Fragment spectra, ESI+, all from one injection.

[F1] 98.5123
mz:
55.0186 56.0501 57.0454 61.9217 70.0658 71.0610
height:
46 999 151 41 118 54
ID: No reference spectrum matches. Formula: undetermined. Eluted at 7.6 min.

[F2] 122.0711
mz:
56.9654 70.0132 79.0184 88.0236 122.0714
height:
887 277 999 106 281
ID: Ion formula probably C6H8N3+. This spectrum alone may not be enough to confirm it. Some main peaks are unassigned, so the spectrum may be mixed. Eluted at 9.0 min.

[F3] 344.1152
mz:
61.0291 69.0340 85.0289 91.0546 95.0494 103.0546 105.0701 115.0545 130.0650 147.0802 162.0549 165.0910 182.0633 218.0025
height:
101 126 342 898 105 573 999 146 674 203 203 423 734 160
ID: Tentatively Desulfogluconasturtiin, OCC1OC(SC(CCc2ccccc2)=NO)C(O)C(O)C1O (C15H21NO6S, [M+H]+). Class: Organooxygen compounds. Eluted at 6.5 min.
Peak formulas, by exact mass: m/z 61.0291 C2H5O2+ | m/z 69.0340 C4H5O+ | m/z 85.0289 C4H5O2+ | m/z 91.0546 C7H7+ | m/z 95.0494 C6H7O+ | m/z 103.0546 C8H7+ | m/z 105.0701 C8H9+ | m/z 115.0545 C9H7+ | m/z 130.0650 C9H8N+ | m/z 147.0802 C10H11O+ | m/z 162.0549 C9H8NO2+ | m/z 165.0910 C10H13O2+ | m/z 182.0633 C9H12NOS+
Possible structures for C15H21NO6S [M+H]+ (probability): Desulfogluconasturtiin, OCC1OC(SC(CCc2ccccc2)=NO)C(O)C(O)C1O, p=0.70 | not listed, p=0.30

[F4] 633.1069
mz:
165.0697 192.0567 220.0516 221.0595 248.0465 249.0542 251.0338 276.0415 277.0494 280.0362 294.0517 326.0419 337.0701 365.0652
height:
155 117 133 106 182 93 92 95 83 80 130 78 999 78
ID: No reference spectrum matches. Candidate ion formulas, none certain: C28H25O17+, score 0.89. If right, neutral C28H24O17, [M+H]+. Assuming C28H25O17+: peaks explained: 365.0652 C20H13O7+, 337.0701 C19H13O6+, 277.0494 C17H9O4+, 249.0542 C16H9O3+, 221.0595 C15H9O2+, 165.0697 C13H9+. Eluted at 7.4 min.

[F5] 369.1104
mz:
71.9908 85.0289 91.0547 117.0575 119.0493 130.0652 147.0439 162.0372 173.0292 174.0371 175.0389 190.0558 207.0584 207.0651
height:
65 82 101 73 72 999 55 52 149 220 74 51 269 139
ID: Likely 3-Indolylmethyldesulfoglucosinolate, OCC1OC(SC(Cc2c[nH]c3ccccc23)=NO)C(O)C(O)C1O (C16H20N2O6S, [M+H]+). Eluted at 6.0 min.
Peak formulas, by exact mass: m/z 71.9908 C2H2NS+ | m/z 85.0289 C4H5O2+ | m/z 91.0547 C7H7+ | m/z 119.0493 C8H7O+ | m/z 130.0652 C9H8N+ indolylmethyl (quinolinium) | m/z 147.0439 C9H7O2+ | m/z 162.0372 C9H8NS+ | m/z 173.0292 C10H7NS+• | m/z 174.0371 C10H8NS+ | m/z 207.0584 C10H11N2OS+ (*SC(Cc1c[nH]c2ccccc12)=NO) | m/z 207.0651 C11H11O4+
Possible structures for C16H20N2O6S [M+H]+ (probability): 3-Indolylmethyldesulfoglucosinolate, OCC1OC(SC(Cc2c[nH]c3ccccc23)=NO)C(O)C(O)C1O, p=0.73 | not listed, p=0.27

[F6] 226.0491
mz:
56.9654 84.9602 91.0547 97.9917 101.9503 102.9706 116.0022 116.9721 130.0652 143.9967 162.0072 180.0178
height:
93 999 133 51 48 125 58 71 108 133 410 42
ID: Likely inorganic or metal-containing ion. Eluted at 7.2 min.

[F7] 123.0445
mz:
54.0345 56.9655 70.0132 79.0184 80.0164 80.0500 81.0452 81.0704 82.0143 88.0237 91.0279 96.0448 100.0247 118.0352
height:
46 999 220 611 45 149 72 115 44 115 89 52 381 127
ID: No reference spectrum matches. Formula: undetermined. Low-mass fragments fit 81.0452 C4H5N2+, 79.0184 C5H3O+. Eluted at 8.9 min.

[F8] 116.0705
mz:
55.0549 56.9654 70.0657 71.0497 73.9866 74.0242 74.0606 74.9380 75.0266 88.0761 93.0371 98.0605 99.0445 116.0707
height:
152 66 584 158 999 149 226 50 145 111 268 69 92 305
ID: Ion C5H10NO2+, likely [M+H]+ of C5H9NO2; structure open. Eluted at 7.8 min.

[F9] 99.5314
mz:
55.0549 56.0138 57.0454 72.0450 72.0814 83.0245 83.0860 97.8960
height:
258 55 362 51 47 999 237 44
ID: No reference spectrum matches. Formula: undetermined. Eluted at 9.2 min.

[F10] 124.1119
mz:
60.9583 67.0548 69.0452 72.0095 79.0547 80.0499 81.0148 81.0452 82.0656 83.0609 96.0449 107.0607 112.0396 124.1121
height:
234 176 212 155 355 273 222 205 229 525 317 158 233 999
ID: Ion C8H14N+, likely [M+H]+ of C8H13N; structure open. Eluted at 8.2 min.

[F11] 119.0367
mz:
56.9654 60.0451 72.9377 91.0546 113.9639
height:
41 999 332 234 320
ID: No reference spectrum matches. Formula: undetermined. Eluted at 6.3 min.

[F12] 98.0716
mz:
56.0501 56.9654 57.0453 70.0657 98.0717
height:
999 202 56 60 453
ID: Ion C4H8N3+, likely [M+H]+ of C4H7N3; structure open. Eluted at 6.4 min.
Peak formulas, by exact mass: m/z 56.0501 C3H6N+ | m/z 57.0453 C2H5N2+ | m/z 98.0717 precursor

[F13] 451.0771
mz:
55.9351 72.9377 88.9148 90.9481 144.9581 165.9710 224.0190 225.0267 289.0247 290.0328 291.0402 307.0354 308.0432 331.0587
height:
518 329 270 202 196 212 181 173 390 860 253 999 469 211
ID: Likely iron adduct ion: FeC15H25NO11+. Eluted at 9.1 min.

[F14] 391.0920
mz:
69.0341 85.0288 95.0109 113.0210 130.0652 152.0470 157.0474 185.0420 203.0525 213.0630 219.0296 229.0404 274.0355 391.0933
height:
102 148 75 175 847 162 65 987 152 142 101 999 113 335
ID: Tentatively 3-Indolylmethyldesulfoglucosinolate, OCC1OC(SC(Cc2c[nH]c3ccccc23)=NO)C(O)C(O)C1O (C16H20N2O6S, [M+Na]+). Eluted at 6.0 min.
Peak formulas, by exact mass: m/z 69.0341 C4H5O+ | m/z 85.0288 C4H5O2+ | m/z 95.0109 C3H4NaO2+ | m/z 113.0210 C3H6NaO3+ | m/z 130.0652 C9H8N+ | m/z 152.0470 C9H7NNa+ | m/z 157.0474 C5H10NaO4+ | m/z 213.0630 C9H11NO5+• | m/z 229.0404 C10H10N2NaOS+ | m/z 391.0933 precursor
Possible structures for C16H20N2O6S [M+Na]+ (probability): 3-Indolylmethyldesulfoglucosinolate, OCC1OC(SC(Cc2c[nH]c3ccccc23)=NO)C(O)C(O)C1O, p=0.52 | OCC1OC(ON=C(S)Cc2c[nH]c3ccccc23)C(O)C(O)C1O (in silico), p=0.03 | not listed, p=0.45

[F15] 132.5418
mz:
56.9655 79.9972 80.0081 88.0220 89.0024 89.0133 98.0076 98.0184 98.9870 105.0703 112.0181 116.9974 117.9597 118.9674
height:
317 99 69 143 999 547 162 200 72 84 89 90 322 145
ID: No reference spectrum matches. Formula: undetermined. Eluted at 9.5 min.

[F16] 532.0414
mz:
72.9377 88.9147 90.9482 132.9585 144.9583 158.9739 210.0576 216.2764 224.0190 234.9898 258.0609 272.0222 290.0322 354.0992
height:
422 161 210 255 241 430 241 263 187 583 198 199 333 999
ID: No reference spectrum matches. Formula: undetermined. Eluted at 9.1 min.

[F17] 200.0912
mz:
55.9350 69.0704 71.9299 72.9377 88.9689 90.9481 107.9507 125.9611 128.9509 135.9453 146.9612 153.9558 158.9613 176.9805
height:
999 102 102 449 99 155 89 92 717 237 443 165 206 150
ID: Composition C9H14NO4+; not identified further. This ion alone may not settle the call. Some main peaks are unassigned, so the spectrum may be mixed. Eluted at 6.6 min.

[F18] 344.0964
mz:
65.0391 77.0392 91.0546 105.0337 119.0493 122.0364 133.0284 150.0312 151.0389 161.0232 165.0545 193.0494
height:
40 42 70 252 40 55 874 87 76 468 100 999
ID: Tentatively COc1cc(C=CC(=O)OC(CC(=O)O)C(=O)O)cc(O)c1O or a related isomer (C14H14O9, [M+NH4]+). Class: Cinnamic acids and derivatives. Eluted at 6.7 min.
Peak formulas, by exact mass: m/z 65.0391 C5H5+ | m/z 77.0392 C6H5+ | m/z 91.0546 C7H7+ | m/z 105.0337 C7H5O+ | m/z 119.0493 C8H7O+ | m/z 133.0284 C8H5O2+ | m/z 151.0389 C8H7O3+ | m/z 161.0232 C9H5O3+ | m/z 165.0545 C9H9O3+ | m/z 193.0494 C10H9O4+
Possible structures for C14H14O9 [M+NH4]+ (probability): COc1cc(C=CC(=O)OC(CC(=O)O)C(=O)O)cc(O)c1O, p=0.43 | not listed, p=0.57

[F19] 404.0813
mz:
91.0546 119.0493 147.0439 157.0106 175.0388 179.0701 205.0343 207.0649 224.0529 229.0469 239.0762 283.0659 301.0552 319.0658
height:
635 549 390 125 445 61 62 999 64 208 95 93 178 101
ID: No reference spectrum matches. Formula: undetermined. Low-mass fragments fit 91.0546 C7H7+. Eluted at 7.5 min.

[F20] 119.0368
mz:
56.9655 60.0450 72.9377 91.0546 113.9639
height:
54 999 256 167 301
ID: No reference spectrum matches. Formula: undetermined. Eluted at 6.9 min.

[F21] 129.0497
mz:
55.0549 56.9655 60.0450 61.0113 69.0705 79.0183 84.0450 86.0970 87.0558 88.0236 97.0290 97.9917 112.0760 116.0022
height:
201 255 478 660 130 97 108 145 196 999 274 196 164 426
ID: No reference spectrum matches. Formula: undetermined. Low-mass fragments fit 69.0705 C5H9+, 60.0450 C2H6NO+, 55.0549 C4H7+. Eluted at 5.5 min.

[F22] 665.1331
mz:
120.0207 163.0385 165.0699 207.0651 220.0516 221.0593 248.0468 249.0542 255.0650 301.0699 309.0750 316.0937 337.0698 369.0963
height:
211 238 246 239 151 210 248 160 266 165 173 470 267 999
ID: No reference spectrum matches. Formula: undetermined. Eluted at 7.4 min.

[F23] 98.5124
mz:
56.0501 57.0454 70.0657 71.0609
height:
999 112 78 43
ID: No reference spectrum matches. Formula: undetermined. Eluted at 9.0 min.

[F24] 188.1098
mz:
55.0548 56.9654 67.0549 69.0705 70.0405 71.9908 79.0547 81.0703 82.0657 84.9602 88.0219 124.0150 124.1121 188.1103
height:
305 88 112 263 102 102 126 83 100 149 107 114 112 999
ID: Ion C9H18NOS+, likely [M+H]+ of C9H17NOS; structure open. Eluted at 9.1 min.
Peak formulas, by exact mass: m/z 55.0548 C4H7+ | m/z 67.0549 C5H7+ | m/z 69.0705 C5H9+ | m/z 71.9908 C2H2NS+ | m/z 79.0547 C6H7+ | m/z 81.0703 C6H9+ | m/z 82.0657 C5H8N+ | m/z 88.0219 C3H6NS+ | m/z 124.1121 C8H14N+ | m/z 188.1103 precursor

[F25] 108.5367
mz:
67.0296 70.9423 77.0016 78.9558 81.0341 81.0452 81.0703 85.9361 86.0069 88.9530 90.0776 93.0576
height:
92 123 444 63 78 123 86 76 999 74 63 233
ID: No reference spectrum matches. Formula: undetermined. Eluted at 6.3 min.

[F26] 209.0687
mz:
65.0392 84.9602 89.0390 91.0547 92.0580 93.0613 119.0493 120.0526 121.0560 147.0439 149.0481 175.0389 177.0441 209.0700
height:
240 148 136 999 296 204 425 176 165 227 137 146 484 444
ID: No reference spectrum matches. Formula: undetermined. Losses from the precursor: CH4O to 177.0441, C2H4O2 to 149.0481. Low-mass fragments fit 91.0547 C7H7+, 89.0390 C7H5+, 65.0392 C5H5+. Eluted at 7.5 min.

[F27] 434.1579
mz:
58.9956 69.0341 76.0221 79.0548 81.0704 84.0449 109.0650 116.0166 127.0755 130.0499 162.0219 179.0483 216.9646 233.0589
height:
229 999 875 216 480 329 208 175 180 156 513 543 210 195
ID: Ion C17H28N3O8S+, likely [M+H]+ of C17H27N3O8S; structure open. Class: Carboxylic acids and derivatives. Eluted at 5.3 min.
Peak formulas, by exact mass: m/z 58.9956 C2H3S+ | m/z 69.0341 C4H5O+ | m/z 76.0221 C2H6NS+ | m/z 79.0548 C6H7+ | m/z 81.0704 C6H9+ | m/z 84.0449 C4H6NO+ | m/z 109.0650 C7H9O+ | m/z 116.0166 C4H6NOS+ | m/z 127.0755 C7H11O2+ | m/z 130.0499 C5H8NO3+ | m/z 162.0219 C5H8NO3S+

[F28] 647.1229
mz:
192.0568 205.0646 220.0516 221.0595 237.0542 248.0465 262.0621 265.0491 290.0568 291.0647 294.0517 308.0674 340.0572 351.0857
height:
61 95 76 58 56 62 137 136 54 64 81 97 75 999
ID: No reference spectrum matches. Candidate ion formulas, none certain: C29H27O17+, score 0.89. If right, neutral C29H26O17, [M+H]+. Assuming C29H27O17+: assigned ions: 351.0857 C20H15O6+, 291.0647 C18H11O4+, 265.0491 C16H9O4+, 237.0542 C15H9O3+, 221.0595 C15H9O2+, 205.0646 C15H9O+. Eluted at 7.4 min.

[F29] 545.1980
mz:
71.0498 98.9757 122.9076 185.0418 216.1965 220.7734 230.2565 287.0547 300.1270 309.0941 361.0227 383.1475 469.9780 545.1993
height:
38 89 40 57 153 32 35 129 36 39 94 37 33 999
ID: Ion formula probably C26H34NaO11+. Eluted at 6.9 min.

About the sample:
Organism: Arabidopsis thaliana
MS platform: Q Exactive
Study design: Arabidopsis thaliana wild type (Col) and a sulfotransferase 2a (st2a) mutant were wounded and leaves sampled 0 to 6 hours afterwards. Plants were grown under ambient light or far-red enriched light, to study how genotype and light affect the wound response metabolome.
Setting: ambient light
Treatment: wounding
Extract: methanol-water (1:1)
Time: 0 h after wounding
Genotype: wild type (Col)
Method: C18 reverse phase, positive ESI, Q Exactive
Material: leaves
Dataset: Athaliana WT mutant 0-6h positive mode
Accession: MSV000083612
